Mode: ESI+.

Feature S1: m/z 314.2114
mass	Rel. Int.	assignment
314.2116	100	C20H28NO2+ (precursor)
296.2011	13	C20H26NO+ (H2O lost)
279.1971	4
265.1433	11
240.1367	4
232.1338	4	C14H18NO2+ (C6H10 lost)
223.1330	8
164.0705	4	C9H10NO2+
163.1119	4	C11H15O+
125.0961	4	C8H13O+
107.0856	7	C8H11+
95.0855	5	C7H11+
93.0701	4	C7H9+
81.0700	4	C6H9+
What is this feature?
Ion formula probably C20H28NO2+. (p = 0.86). tR 8.8 min.

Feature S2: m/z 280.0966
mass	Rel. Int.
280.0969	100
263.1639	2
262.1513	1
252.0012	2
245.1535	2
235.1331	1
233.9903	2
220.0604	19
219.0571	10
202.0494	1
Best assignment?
Likely calcium adduct ion: CaC11H18N3O3+. (p = 0.67). tR 8.4 min.

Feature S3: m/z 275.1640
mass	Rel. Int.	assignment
275.1643	91	C17H23O3+ (precursor)
257.1537	39	C17H21O2+ (H2O lost)
243.1133	100
239.1431	16	C17H19O+ (2 H2O lost)
229.1585	18	C16H21O+ (CH2O2 lost)
215.1431	15	C15H19O+ (C2H4O2 lost)
215.1181	61
210.9506	16
187.1482	13	C14H19+ (C3H4O3 lost)
173.1324	13	C13H17+
173.0959	17	C12H13O+
171.1170	14	C13H15+
159.1165	14	C12H15+
145.1012	14	C11H13+
Annotation?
Ion formula C17H23O3+; adduct and structure open. (p = 0.98). tR 8.6 min.

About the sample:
Source given for the study: environmental samples
Mass spectrometer: Q Exactive
Setting: oxycline
Method: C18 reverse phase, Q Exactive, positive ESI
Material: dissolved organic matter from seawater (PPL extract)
Extract: solid phase extraction (PPL), methanol
Data set: Lab ETNP 2017 and 2018
